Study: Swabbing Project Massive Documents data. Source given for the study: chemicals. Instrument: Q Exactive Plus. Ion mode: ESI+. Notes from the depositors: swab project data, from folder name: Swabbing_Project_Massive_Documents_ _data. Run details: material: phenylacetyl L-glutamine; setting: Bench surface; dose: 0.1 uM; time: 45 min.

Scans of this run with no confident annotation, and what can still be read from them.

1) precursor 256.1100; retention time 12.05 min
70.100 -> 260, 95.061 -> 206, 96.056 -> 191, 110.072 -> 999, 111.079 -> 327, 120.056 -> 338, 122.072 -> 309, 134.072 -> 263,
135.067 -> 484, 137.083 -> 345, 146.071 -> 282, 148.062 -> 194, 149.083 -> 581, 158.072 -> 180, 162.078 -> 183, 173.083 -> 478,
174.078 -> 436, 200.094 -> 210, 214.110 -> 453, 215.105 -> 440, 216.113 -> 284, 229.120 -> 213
Likely inorganic or metal-containing ion. This scan alone may not settle the call.

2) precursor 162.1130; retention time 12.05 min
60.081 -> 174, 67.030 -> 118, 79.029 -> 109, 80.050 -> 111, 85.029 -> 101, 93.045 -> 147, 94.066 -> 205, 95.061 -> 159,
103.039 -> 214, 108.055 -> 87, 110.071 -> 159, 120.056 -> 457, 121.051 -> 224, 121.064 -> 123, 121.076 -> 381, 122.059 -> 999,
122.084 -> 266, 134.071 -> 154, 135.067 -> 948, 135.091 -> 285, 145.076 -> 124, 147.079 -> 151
Composition C7H16NO3+; not identified further. This scan alone may not settle the call.

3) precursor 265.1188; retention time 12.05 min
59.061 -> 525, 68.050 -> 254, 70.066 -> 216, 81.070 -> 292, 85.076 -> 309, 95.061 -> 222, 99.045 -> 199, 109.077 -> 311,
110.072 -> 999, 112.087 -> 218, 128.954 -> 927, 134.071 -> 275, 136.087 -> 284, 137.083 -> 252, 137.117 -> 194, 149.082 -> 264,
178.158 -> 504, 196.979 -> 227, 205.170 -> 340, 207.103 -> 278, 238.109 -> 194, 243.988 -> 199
Tentative composition C13H17N2O4+. This scan alone may not settle the call.
Assigned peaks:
59.061: C2H7N2+
68.050: C4H6N+ (loss of C9H11NO4)
70.066: C4H8N+ (loss of C9H9NO4)
81.070: C6H9+ (loss of C7H8N2O4)
85.076: C4H9N2+ (loss of C9H8O4)
95.061: C5H7N2+ (loss of C8H10O4)
99.045: C5H7O2+ (loss of C8H10N2O2)
109.077: C6H9N2+ (loss of C7H8O4)
137.083: C8H11NO+•
149.082: C6H13O4+ (loss of C7H4N2)
207.103: C12H15O3+ (loss of CH2N2O)
238.109: C12H16NO4+ (loss of HCN)
